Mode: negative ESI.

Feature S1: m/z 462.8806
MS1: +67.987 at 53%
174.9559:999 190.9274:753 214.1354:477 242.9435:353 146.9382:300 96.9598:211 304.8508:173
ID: Reads as inorganic or metal-containing ion. (p = 0.80). Observed at 3.2 min. Energy setting: 25.

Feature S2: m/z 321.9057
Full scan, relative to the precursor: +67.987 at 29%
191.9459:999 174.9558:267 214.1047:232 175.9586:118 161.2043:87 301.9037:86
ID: Reads as inorganic or metal-containing ion. (p = 0.80). Observed at 3.2 min. Energy setting: 25.

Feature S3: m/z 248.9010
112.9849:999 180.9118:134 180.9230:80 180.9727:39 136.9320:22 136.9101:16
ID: Reads as inorganic or metal-containing ion. (p = 0.80) The spectrum may be mixed. Observed at 3.2 min. Energy setting: 25.

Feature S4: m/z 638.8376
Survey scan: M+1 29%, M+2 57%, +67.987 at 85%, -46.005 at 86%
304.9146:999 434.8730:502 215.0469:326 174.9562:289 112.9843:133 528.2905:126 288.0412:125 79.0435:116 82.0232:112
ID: Reads as inorganic or metal-containing ion. (p = 0.80). Observed at 3.2 min. Energy setting: 25.

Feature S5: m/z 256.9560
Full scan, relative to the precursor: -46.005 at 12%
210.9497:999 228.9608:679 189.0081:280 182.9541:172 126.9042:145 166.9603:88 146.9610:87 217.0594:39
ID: Reads as inorganic or metal-containing ion. (p = 0.80). Observed at 3.2 min. Energy setting: 25.

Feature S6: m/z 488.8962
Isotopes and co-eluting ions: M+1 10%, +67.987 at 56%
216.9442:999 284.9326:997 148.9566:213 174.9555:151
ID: Reads as inorganic or metal-containing ion. (p = 0.80). Observed at 3.2 min. Energy setting: 25.

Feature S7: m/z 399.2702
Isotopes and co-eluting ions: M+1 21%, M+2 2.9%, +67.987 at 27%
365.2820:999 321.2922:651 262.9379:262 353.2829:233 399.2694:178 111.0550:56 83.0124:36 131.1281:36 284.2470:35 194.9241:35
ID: C21H39N2O3S-; most likely C21H40N2O3S as [M-H]-. No structure assigned. (p = 0.80). Observed at 3.2 min. Energy setting: 25.
Annotated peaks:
m/z 321.2922 C20H37N2O- (loss of CH2O2S)
m/z 353.2829 C20H37N2O3- (loss of CH2S)
m/z 365.2820 C21H37N2O3- (loss of H2S)
m/z 399.2694 C21H39N2O3S- (precursor)

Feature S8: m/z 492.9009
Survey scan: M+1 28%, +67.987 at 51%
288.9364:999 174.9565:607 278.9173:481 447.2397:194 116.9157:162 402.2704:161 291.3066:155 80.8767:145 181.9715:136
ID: Reads as inorganic or metal-containing ion. (p = 0.80). Observed at 3.2 min. Energy setting: 25.

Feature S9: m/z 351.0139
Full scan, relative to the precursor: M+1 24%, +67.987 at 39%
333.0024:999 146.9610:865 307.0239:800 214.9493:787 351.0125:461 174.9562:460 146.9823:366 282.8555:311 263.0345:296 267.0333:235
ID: Ion formula C16H8NaO8-; adduct and structure open. This ion alone may not settle the call. Some main peaks are unassigned, so the spectrum may be mixed. Observed at 3.2 min. Energy setting: 25.

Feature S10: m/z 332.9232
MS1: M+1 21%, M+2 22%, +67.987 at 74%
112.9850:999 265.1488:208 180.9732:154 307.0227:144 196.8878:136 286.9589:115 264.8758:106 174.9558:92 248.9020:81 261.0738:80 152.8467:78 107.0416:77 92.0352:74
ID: Reads as inorganic or metal-containing ion. A better scan would help confirm this. (p = 0.78). Observed at 3.2 min. Energy setting: 25.

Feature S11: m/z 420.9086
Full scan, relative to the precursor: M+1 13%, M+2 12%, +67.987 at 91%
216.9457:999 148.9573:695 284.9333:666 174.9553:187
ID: Reads as inorganic or metal-containing ion. (p = 0.80). Observed at 3.3 min. Energy setting: 25.

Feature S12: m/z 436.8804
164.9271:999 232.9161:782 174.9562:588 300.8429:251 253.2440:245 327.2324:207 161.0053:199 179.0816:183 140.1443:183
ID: Reads as inorganic or metal-containing ion. (p = 0.80) The spectrum may be mixed. Observed at 3.3 min. Energy setting: 25.

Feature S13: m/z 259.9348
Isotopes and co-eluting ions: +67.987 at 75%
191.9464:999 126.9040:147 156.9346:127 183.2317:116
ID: Reads as inorganic or metal-containing ion. (p = 0.65). Observed at 3.3 min. Energy setting: 25.

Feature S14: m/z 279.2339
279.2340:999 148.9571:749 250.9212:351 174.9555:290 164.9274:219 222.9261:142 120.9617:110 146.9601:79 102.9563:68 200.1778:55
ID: Ion formula C18H31O2-; adduct and structure open. Some main peaks are unassigned, so the spectrum may be mixed. The spectrum may be mixed. Observed at 3.3 min. Energy setting: 25.

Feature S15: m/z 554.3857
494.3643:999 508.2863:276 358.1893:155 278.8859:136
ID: C27H57NO8P-; most likely C26H56NO6P as [M+HCOO]-. No structure assigned. Likely class: Glycerophospholipids. A better scan would help confirm this. (p = 0.74). Observed at 3.3 min. Energy setting: 25.
Ranked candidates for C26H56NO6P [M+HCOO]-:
5% CCCCCCCCCCCCCCCCCOCC(COP(=O)([O-])OCC[N+](C)(C)C)OC
95% something else
Annotated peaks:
m/z 494.3643 C25H53NO6P- (loss of C2H4O2)

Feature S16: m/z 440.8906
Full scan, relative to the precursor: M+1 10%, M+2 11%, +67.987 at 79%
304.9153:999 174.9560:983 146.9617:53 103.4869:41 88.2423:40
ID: Reads as inorganic or metal-containing ion. A better scan would help confirm this. (p = 0.78). Observed at 3.4 min. Energy setting: 25.

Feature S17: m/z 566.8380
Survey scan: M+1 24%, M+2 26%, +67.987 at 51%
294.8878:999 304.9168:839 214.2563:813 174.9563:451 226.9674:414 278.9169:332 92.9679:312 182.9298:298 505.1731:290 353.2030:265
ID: Reads as inorganic or metal-containing ion. (p = 0.65). Observed at 3.4 min. Energy setting: 25.

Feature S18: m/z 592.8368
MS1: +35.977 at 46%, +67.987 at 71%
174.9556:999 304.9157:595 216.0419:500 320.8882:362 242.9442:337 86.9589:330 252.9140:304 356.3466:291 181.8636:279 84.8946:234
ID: Reads as inorganic or metal-containing ion. (p = 0.65). Observed at 3.4 min. Energy setting: 25.

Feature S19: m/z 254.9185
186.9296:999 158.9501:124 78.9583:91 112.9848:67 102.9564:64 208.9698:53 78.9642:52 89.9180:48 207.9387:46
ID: Reads as inorganic or metal-containing ion. (p = 0.80) The spectrum may be mixed. Observed at 3.4 min. Energy setting: 25.

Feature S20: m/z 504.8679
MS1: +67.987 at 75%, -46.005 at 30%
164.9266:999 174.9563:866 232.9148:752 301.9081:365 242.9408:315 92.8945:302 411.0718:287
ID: Reads as inorganic or metal-containing ion. (p = 0.80). Observed at 3.4 min. Energy setting: 25.

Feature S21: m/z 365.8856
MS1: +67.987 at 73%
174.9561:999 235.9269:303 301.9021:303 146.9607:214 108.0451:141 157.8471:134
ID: Reads as inorganic or metal-containing ion. (p = 0.80). Observed at 3.4 min. Energy setting: 25.

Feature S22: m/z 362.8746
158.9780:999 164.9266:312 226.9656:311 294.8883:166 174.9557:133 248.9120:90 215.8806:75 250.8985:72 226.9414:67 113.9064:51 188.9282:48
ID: Reads as inorganic or metal-containing ion. (p = 0.80) The spectrum may be mixed. Observed at 3.4 min. Energy setting: 25.

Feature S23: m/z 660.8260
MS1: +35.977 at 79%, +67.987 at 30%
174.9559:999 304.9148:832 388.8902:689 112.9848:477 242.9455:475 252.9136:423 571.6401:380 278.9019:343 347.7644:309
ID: Reads as inorganic or metal-containing ion. (p = 0.80). Observed at 3.4 min. Energy setting: 25.

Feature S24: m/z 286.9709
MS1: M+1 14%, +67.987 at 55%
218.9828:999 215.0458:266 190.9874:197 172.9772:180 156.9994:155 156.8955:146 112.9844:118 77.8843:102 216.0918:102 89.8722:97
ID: Reads as inorganic or metal-containing ion. (p = 0.80). Observed at 3.5 min. Energy setting: 25.

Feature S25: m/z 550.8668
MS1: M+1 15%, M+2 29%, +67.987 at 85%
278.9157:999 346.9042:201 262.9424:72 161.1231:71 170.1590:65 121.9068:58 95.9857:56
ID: Reads as inorganic or metal-containing ion. (p = 0.80). Observed at 3.5 min. Energy setting: 25.

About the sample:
Organism or sample type: Homo sapiens
Mass spectrometer: ABI Sciex 6600 TripleTOF
Preparation in this study: Cells washed with PBS, extracted with cold methanol/acetonitrile (1:1), dried, redissolved in acetonitrile/water; HILIC (BEH Amide) with ammonium acetate/hydroxide and acetonitrile gradient; AB Sciex 6600 TripleTOF, positive and negative modes.
Study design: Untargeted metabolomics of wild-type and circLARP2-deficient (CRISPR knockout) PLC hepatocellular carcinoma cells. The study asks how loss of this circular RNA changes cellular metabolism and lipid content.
Material: Cultured cells
Strain: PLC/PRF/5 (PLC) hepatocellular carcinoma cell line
Genotype: wild type
This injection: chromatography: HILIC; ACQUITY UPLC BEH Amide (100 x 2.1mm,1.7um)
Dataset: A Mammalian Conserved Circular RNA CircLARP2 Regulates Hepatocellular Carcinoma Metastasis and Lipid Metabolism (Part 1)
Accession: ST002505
